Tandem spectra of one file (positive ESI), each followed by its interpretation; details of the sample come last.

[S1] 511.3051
{511.3069, 10000} "precursor"
{121.1015, 2988}
{109.1011, 2878} "C8H13+"
{95.0860, 2783} "C7H11+"
{119.0860, 2734} "C9H11+"
{133.1014, 2610}
{107.0859, 2556} "C8H11+"
{159.1166, 2461}
{135.1172, 2217} "C10H15+"
{145.1014, 2195}
{173.1328, 2163} "C13H17+"
{105.0705, 2058} "C8H9+"
{81.0706, 2034} "C6H9+"
{109.0654, 2006} "C7H9O+"
{149.0963, 1919}
{173.0963, 1907}
{147.1170, 1775} "C11H15+"
{123.0808, 1761}
{161.0963, 1682}
{93.0705, 1680} "C7H9+"
{479.2846, 1581}
{175.1117, 1575} "C12H15O+"
{131.0859, 1550} "C10H11+"
{97.0654, 1547} "C6H9O+"
{123.1174, 1530} "C9H15+"
{95.0498, 1467} "C6H7O+"
{189.1280, 1454} "C13H17O+"
{163.1122, 1432} "C11H15O+"
{157.1018, 1415} "C12H13+"
{133.0648, 1344} "C9H9O+"
{151.0760, 1304} "C9H11O2+"
{211.1479, 1301} "C16H19+"
{143.0858, 1300} "C11H11+"
{219.1745, 1290} "C15H23O+"
{199.1485, 1276} "C15H19+"
{185.1327, 1271} "C14H17+"
Annotation: Ion formula probably C31H43O6+. RT 642 s.

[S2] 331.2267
{313.1798, 10000}
{299.1997, 9312}
{331.2268, 5996} "precursor"
{271.2057, 4741} "C19H27O+"
{215.1428, 4561} "C15H19O+"
{159.0805, 2915} "C11H11O+"
{109.1015, 2727} "C8H13+"
{81.0704, 2710} "C6H9+"
{95.0860, 2695} "C7H11+"
{271.1697, 2646} "C18H23O2+"
{119.0858, 2607} "C9H11+"
{107.0858, 2488} "C8H11+"
{133.1013, 2209}
{281.1889, 2108}
{123.1171, 2107} "C9H15+"
{313.2156, 2102} "C21H29O2+"
{93.0704, 2095} "C7H9+"
{145.1013, 1990}
{121.1015, 1910}
{159.1167, 1803}
{183.1171, 1759} "C14H15+"
{197.1322, 1735} "C15H17+"
{147.1172, 1653} "C11H15+"
{299.1655, 1649}
{253.1950, 1636} "C19H25+"
{105.0703, 1582} "C8H9+"
{173.0965, 1553}
{203.1434, 1505} "C14H19O+"
{149.0965, 1498}
{211.1121, 1481}
{187.1118, 1477} "C13H15O+"
{161.0961, 1455}
{257.1897, 1445} "C18H25O+"
{169.1013, 1440} "C13H13+"
{204.9996, 1432}
{131.0856, 1420} "C10H11+"
Annotation: The ion is C21H31O3+. RT 643 s.

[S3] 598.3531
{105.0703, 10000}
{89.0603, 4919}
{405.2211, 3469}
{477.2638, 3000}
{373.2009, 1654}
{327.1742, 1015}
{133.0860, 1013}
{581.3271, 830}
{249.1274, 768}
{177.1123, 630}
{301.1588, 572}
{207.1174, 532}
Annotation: Fragments with one fitting formula: 105.0703 C8H9+. RT 652 s.

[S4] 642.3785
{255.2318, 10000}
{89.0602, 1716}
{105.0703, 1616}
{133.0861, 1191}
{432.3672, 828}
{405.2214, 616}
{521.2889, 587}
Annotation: Fragments with one fitting formula: 105.0703 C8H9+, 89.0602 C4H9O2+. Often a marker: 89.0602 (polyethylene glycol unit); isomers are possible. RT 653 s.

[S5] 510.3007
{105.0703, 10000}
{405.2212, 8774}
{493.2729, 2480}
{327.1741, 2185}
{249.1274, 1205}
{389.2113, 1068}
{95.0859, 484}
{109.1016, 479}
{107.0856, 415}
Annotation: Fragments with one fitting formula: 105.0703 C8H9+. Formula candidates: C34H40NO3+, score 0.34. RT 654 s.

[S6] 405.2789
{405.2808, 10000} "precursor"
{387.2680, 1869} "C28H35O+"
{199.1117, 1738} "C14H15O+"
{247.1113, 1292} "C18H15O+"
{107.0860, 981} "C8H11+"
{95.0862, 975} "C7H11+"
{81.0704, 927} "C6H9+"
{237.1271, 909} "C17H17O+"
{109.1016, 834} "C8H13+"
{303.1736, 785} "C22H23O+"
{133.1013, 747}
{173.0963, 718}
{317.1880, 707}
{121.1012, 679}
{145.1014, 660}
{93.0704, 655} "C7H9+"
{83.0859, 602} "C6H11+"
{227.1426, 582} "C16H19O+"
{123.1171, 576} "C9H15+"
{159.1170, 572}
{263.1424, 541} "C19H19O+"
{119.0858, 538} "C9H11+"
{261.1287, 500}
{147.1168, 476} "C11H15+"
{249.1272, 470} "C18H17O+"
{157.1010, 457} "C12H13+"
{105.0703, 456} "C8H9+"
{223.1122, 442} "C16H15O+"
{275.1445, 438}
{209.1334, 433} "C16H17+"
{131.0861, 430} "C10H11+"
{205.1023, 427} "C16H13+"
{135.0811, 415}
{91.0550, 402} "C7H7+"
{135.1172, 396} "C10H15+"
{219.1178, 378} "C17H15+"
Annotation: Ion formula probably C28H37O2+. This scan alone may not settle the call. RT 654 s.

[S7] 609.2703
{609.2682, 10000} "precursor"
{591.2601, 2698} "C35H35N4O5+"
{531.2381, 2202} "C33H31N4O3+"
{133.1013, 1359}
{515.2471, 1130}
{559.2298, 1050}
{95.0859, 811} "C7H11+"
{145.1013, 764}
{503.2424, 722} "C31H35O6+"
{149.0957, 711}
{107.0857, 709} "C8H11+"
{109.0649, 707} "C7H9O+"
{121.1015, 699}
{93.0702, 678} "C7H9+"
{109.1014, 656} "C8H13+"
{105.0701, 618} "C8H9+"
{81.0702, 617} "C6H9+"
{163.1118, 587} "C11H15O+"
{147.1166, 575} "C11H15+"
{119.0855, 571} "C9H11+"
{173.1324, 547} "C13H17+"
{135.0805, 529}
{157.1011, 522} "C12H13+"
{171.1163, 520} "C13H15+"
{577.2433, 503} "C34H33N4O5+"
{550.2537, 475}
{95.0494, 463} "C6H7O+"
{187.1478, 451} "C14H19+"
{159.1170, 446}
{521.2527, 438}
{85.0654, 435} "C5H9O+"
{135.1165, 421} "C10H15+"
{125.0956, 410} "C8H13O+"
{201.1277, 405} "C14H17O+"
{476.2180, 405} "C27H30N3O5+"
{475.2092, 400} "C27H29N3O5+•"
Annotation: Ion formula probably C35H37N4O6+. Class: Tetrapyrroles and derivatives. RT 665 s.

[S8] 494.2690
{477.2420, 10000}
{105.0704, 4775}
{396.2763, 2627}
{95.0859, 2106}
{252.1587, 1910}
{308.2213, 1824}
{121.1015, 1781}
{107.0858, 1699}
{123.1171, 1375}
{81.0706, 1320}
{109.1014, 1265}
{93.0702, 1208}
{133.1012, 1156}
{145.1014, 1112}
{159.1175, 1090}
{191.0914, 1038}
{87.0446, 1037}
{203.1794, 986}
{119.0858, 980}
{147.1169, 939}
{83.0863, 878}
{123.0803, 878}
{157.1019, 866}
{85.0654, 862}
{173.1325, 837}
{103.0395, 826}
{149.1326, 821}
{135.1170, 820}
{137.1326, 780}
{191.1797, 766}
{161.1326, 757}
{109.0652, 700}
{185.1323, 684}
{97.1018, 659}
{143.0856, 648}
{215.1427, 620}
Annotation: Fragments with one fitting formula: 173.1325 C13H17+, 161.1326 C12H17+, 149.1326 C11H17+, 147.1169 C11H15+, 143.0856 C11H11+, 137.1326 C10H17+, 135.1170 C10H15+, 123.1171 C9H15+, 119.0858 C9H11+, 109.1014 C8H13+, 109.0652 C7H9O+, 107.0858 C8H11+, 105.0704 C8H9+, 95.0859 C7H11+, 93.0702 C7H9+. Formula candidates: C25H40N3O5S+, score 0.14. RT 666 s.

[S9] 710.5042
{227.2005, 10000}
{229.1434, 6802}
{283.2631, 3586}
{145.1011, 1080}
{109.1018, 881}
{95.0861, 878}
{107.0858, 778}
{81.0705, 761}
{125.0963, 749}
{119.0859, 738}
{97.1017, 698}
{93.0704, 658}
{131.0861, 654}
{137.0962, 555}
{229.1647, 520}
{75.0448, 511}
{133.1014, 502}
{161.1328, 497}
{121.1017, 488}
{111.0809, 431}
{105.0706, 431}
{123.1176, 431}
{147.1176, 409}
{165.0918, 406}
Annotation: Formula candidates: C36H72NO12+, score 0.63. If right, neutral C36H68O12, [M+NH4]+. If C36H72NO12+: peaks explained: 283.2631 C18H35O2+, 229.1434 C12H21O4+, 227.2005 C14H27O2+, 165.0918 C10H13O2+, 161.1328 C12H17+, 147.1176 C11H15+, 137.0962 C9H13O+, 131.0861 C10H11+, 125.0963 C8H13O+, 123.1176 C9H15+, 119.0859 C9H11+, 111.0809 C7H11O+, 109.1018 C8H13+, 107.0858 C8H11+, 105.0706 C8H9+, 97.1017 C7H13+, 95.0861 C7H11+, 93.0704 C7H9+, 81.0705 C6H9+, 75.0448 C3H7O2+. RT 673 s.

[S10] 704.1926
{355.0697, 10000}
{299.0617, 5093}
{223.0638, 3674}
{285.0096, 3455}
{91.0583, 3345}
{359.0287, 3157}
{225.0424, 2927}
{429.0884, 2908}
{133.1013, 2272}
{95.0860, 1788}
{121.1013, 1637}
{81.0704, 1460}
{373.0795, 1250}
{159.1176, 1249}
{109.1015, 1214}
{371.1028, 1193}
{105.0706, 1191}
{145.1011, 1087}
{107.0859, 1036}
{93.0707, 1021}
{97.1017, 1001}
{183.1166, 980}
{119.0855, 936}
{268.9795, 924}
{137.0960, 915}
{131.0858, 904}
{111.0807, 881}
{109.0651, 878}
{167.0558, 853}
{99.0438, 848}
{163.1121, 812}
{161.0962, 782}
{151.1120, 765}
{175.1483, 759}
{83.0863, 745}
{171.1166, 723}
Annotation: Reads as siloxane background ion. This scan alone may not settle the call. RT 675 s.

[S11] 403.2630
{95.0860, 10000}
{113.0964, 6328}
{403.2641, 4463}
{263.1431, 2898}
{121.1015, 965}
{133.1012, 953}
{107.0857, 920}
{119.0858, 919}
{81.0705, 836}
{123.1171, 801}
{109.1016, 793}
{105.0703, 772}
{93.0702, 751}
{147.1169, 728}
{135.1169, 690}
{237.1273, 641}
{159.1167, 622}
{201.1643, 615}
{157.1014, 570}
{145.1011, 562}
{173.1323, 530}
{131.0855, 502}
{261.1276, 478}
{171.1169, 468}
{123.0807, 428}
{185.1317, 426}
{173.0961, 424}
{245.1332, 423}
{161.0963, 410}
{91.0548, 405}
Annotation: Formula candidates: C28H35O2+, score 0.87. If C28H35O2+: fragments: 263.1431 C19H19O+, 261.1276 C19H17O+, 245.1332 C19H17+, 237.1273 C17H17O+, 201.1643 C15H21+, 185.1317 C14H17+, 173.1323 C13H17+, 171.1169 C13H15+, 157.1014 C12H13+, 147.1169 C11H15+, 135.1169 C10H15+, 131.0855 C10H11+, 123.1171 C9H15+, 119.0858 C9H11+, 113.0964 C7H13O+, 109.1016 C8H13+, 107.0857 C8H11+, 105.0703 C8H9+, 95.0860 C7H11+, 93.0702 C7H9+, 91.0548 C7H7+, 81.0705 C6H9+. RT 676 s.

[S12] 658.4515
{381.2638, 10000} "C22H37O5+"
{205.1222, 5898} "C13H17O2+"
{227.2008, 5239} "C14H27O2+"
{209.1533, 4846} "C13H21O2+"
{223.1325, 4443} "C13H19O3+"
{167.1066, 4070} "C10H15O2+"
{181.1593, 3730} "C12H21O+"
{591.3925, 3562}
{125.0962, 2966} "C8H13O+"
{121.1013, 2908}
{107.0858, 2651} "C8H11+"
{123.0806, 2646}
{363.2526, 2644} "C22H35O4+"
{153.0912, 2559} "C9H13O2+"
{135.0806, 2328}
{95.0859, 2163} "C7H11+"
{609.3973, 2122}
{133.1013, 2118}
{109.1015, 2076} "C8H13+"
{145.1010, 1953}
{149.0964, 1892}
{177.1270, 1802} "C12H17O+"
{137.0962, 1750} "C9H13O+"
{345.2421, 1724} "C22H33O3+"
{135.1169, 1648} "C10H15+"
{155.1067, 1556} "C9H15O2+"
{275.1997, 1514}
{111.0809, 1505} "C7H11O+"
{185.1172, 1482} "C10H17O3+"
{147.1170, 1479} "C11H15+"
{163.1116, 1447} "C11H15O+"
{93.0703, 1412} "C7H9+"
{173.0963, 1384}
{119.0855, 1383} "C9H11+"
{139.1119, 1339} "C9H15O+"
{81.0705, 1337} "C6H9+"
Annotation: Ion formula probably C35H64NO10+. RT 676 s.
Chance of each structure for C35H60O10 [M+NH4]+: CCC1(C2OC(C3OC(O)(CO)C(C)CC3C)CC2C)CCC(C2(C)CCC3(CC(O)C(C)C(C(C)CC=C(C)OO)O3)O2)O1: 0.17 | something else: 0.83

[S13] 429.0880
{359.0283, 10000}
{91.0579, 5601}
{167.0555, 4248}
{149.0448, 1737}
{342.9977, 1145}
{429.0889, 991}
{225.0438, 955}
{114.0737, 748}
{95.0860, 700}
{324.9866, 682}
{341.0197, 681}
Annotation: Reads as siloxane background ion. RT 713 s.

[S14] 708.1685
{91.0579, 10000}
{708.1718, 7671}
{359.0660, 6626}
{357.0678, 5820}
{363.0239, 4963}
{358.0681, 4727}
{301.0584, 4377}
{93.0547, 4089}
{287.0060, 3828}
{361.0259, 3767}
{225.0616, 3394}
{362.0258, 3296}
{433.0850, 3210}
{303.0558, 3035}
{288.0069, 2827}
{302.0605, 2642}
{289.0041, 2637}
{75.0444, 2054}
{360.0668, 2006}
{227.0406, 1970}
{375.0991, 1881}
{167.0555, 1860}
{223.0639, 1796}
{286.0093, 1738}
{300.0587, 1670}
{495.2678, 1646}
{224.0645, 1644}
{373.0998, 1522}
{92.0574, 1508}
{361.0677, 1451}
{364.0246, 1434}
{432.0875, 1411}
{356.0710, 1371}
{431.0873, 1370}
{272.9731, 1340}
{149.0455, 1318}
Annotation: Fragments with one fitting formula: 149.0455 C6H5N4O+, 93.0547 C3H9O3+, 75.0444 C3H7O2+. RT 714 s.

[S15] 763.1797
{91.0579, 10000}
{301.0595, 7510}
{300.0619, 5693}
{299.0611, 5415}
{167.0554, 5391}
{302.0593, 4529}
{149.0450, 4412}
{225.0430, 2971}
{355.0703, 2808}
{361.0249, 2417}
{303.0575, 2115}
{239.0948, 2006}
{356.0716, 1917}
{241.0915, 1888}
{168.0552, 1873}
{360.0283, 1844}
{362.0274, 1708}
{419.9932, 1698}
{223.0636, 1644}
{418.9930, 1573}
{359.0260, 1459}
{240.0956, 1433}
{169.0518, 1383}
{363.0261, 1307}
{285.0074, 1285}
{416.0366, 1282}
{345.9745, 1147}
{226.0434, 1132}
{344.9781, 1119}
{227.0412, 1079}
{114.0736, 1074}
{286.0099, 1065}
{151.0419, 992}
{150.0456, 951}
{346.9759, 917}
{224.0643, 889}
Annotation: Fragments with one fitting formula: 149.0450 C5H9O5+. RT 718 s.

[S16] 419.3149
{149.0233, 10000} "C8H5O3+"
{85.1018, 3740} "C6H13+"
{95.0860, 522} "C7H11+"
Annotation: [M+H]+ of C26H42O4; a weak lead is Diisononyl phthalate, CC(C)CCCCCCOC(=O)c1ccccc1C(=O)OCCCCCCC(C)C or something close to it. Class: Benzene and substituted derivatives. RT 730 s.
Chance of each structure for C26H42O4 [M+H]+: Diisononyl phthalate, CC(C)CCCCCCOC(=O)c1ccccc1C(=O)OCCCCCCC(C)C: 0.50 | Bis(3,5,5-trimethylhexyl) phthalate, CC(CCOC(=O)c1ccccc1C(=O)OCCC(C)CC(C)(C)C)CC(C)(C)C: 0.06 | Dinonyl phthalate, CCCCCCCCCOC(=O)c1ccccc1C(=O)OCCCCCCCCC: 0.05 | something else: 0.39

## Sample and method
Source given for the study: environmental samples
MS platform: Q Exactive
Study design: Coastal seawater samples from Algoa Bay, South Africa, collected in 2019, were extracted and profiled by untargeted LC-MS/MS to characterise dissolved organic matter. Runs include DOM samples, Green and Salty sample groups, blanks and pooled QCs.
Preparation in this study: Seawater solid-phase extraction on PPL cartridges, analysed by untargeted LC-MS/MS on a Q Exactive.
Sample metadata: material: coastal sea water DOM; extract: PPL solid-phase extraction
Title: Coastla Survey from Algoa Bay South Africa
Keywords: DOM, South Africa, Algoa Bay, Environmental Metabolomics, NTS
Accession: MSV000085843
